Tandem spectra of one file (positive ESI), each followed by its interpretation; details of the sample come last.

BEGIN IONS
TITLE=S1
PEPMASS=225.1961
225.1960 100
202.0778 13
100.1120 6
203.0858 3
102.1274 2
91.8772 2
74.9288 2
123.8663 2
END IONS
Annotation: Tentative composition C13H25N2O+. Retention time: 1.3 min. Collision energy 21.

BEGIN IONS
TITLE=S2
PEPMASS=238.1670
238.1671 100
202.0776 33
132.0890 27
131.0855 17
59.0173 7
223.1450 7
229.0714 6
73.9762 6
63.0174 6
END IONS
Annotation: The ion is C18H21+. The selected precursor is its M+1 isotope peak. Retention time: 1.3 min. Collision energy 21.

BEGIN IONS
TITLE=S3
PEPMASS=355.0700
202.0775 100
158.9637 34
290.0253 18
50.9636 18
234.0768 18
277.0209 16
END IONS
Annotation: Likely siloxane background ion. This scan alone may not settle the call. Estimated probability 0.93. Retention time: 1.3 min. Collision energy 21.

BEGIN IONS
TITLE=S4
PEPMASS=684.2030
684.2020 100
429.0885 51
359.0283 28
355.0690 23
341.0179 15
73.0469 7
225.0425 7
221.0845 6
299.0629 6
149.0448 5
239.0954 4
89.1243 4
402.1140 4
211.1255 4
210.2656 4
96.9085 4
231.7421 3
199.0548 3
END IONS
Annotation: Likely siloxane background ion. Estimated probability 0.95. Retention time: 1.3 min. Collision energy 21.

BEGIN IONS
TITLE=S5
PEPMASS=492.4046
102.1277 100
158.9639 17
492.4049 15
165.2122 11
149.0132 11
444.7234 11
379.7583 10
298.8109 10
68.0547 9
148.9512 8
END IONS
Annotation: [M+H]+ of C30H53NO4; a weak lead is CCCCCCNC(=O)CCC(C)C1CCC2C3C(O)CC4CC(O)CCC4(C)C3CC(O)C12C or something close to it. This scan alone may not settle the call. Estimated probability 0.67. Retention time: 1.3 min. Collision energy 21.
Structure candidates for C30H53NO4 [M+H]+, most likely first: 0.36 CCCCCCNC(=O)CCC(C)C1CCC2C3C(O)CC4CC(O)CCC4(C)C3CC(O)C12C; 0.05 CCCCCCNC(=O)CCC(C)C1CCC2C3C(O)C(O)C4CC(O)CCC4(C)C3CCC12C (in silico); 0.59 something else
Peaks: 102.1277 C6H16N+; 492.4049 C30H54NO4+ precursor

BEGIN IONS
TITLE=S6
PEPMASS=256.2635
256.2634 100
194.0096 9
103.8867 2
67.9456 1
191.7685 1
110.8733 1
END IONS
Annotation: Tentative composition C16H34NO+. Retention time: 1.3 min. Collision energy 21.

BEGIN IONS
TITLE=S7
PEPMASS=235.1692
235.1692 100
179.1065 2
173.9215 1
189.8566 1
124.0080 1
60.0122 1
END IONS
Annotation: Tentative composition C15H23O2+. Retention time: 1.3 min. Collision energy 21.

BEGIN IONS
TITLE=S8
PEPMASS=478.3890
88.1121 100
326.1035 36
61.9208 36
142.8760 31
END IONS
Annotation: Tentative composition C29H52NO4+. Some main peaks are unassigned, so the spectrum may be mixed. Retention time: 1.3 min. Collision energy 21.

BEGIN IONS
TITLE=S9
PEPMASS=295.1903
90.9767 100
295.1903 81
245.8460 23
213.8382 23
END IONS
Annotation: Tentative composition C17H27O4+. Another ion of the same compound would help confirm this. Some main peaks are unassigned, so the spectrum may be mixed. The spectrum may be mixed. Retention time: 1.4 min. Collision energy 21.

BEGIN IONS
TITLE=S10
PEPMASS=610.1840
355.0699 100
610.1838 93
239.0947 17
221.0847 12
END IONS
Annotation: Likely siloxane background ion. This scan alone may not settle the call. Estimated probability 0.93. Retention time: 1.4 min. Collision energy 21.

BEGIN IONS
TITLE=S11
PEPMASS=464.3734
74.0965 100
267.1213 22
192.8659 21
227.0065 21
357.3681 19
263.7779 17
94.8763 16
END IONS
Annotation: Tentative composition C28H50NO4+. Some main peaks are unassigned, so the spectrum may be mixed. Retention time: 1.4 min. Collision energy 21.

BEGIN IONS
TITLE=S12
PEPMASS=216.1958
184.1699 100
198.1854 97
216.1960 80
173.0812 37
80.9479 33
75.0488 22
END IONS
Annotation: Likely formula C12H25NO2 ([M+H]+, ion C12H26NO2+). Estimated probability 0.82. Retention time: 1.4 min. Collision energy 21.
Peaks: 184.1699 C11H22NO+ (loss of CH4O); 198.1854 C12H24NO+ (loss of H2O); 216.1960 C12H26NO2+ precursor

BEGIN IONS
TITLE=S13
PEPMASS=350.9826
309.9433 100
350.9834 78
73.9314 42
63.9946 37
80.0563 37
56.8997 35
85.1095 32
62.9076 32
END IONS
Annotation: Likely inorganic or metal-containing ion. Estimated probability 0.65. Retention time: 1.4 min. Collision energy 21.

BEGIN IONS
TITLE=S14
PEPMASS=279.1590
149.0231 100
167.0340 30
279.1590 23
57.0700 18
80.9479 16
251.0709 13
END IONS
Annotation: Tentatively MEHP, CCCCC(CC)COC(=O)c1ccccc1C(=O)O (C16H22O4, [M+H]+). Class: Benzene and substituted derivatives. Estimated probability 0.65. Retention time: 1.4 min. Collision energy 21.
Structure candidates for C16H22O4 [M+H]+, most likely first: 0.65 MEHP, CCCCC(CC)COC(=O)c1ccccc1C(=O)O; 0.04 Octyl hydrogen phthalate, CCCCCCCCOC(=O)c1ccccc1C(=O)O; 0.31 something else
Peaks: 57.0700 C4H9+; 149.0231 C8H5O3+ (loss of C8H18O); 167.0340 C8H7O4+ (loss of C8H16); 279.1590 C16H23O4+ precursor

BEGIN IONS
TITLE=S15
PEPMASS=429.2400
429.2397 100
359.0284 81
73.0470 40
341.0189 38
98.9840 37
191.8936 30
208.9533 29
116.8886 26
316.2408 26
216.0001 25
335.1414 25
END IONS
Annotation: Likely siloxane background ion. This scan alone may not settle the call. Estimated probability 0.93. Retention time: 1.4 min. Collision energy 21.

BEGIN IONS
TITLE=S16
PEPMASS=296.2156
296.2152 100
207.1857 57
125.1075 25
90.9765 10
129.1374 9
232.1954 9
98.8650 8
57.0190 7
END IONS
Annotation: Formula candidates: C16H30N3S+ (46% of fragment height). Retention time: 1.4 min. Collision energy 21.

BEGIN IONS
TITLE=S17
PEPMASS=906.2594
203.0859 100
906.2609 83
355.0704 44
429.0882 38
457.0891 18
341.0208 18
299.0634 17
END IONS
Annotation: Likely siloxane background ion. Estimated probability 0.95. Retention time: 1.4 min. Collision energy 21.

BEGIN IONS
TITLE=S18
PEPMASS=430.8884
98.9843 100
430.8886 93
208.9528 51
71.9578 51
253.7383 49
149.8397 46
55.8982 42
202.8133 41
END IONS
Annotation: Likely inorganic or metal-containing ion. Estimated probability 0.65. The spectrum may be mixed. Retention time: 1.4 min. Collision energy 21.

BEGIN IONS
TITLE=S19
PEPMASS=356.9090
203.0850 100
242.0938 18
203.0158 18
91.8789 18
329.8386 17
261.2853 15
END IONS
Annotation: Likely inorganic or metal-containing ion. This scan alone may not settle the call. Estimated probability 0.78. Retention time: 1.4 min. Collision energy 21.

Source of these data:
Organism: Homo sapiens; human cytomegalovirus
MS platform: Thermo Orbitrap Exploris 240
Material: cultured primary fibroblast cells
Strain: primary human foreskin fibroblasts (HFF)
Time: 72 hours post infection
Method: positive mode, reversed phase C18
Treatment: HCMV infection with vehicle (water)
Sample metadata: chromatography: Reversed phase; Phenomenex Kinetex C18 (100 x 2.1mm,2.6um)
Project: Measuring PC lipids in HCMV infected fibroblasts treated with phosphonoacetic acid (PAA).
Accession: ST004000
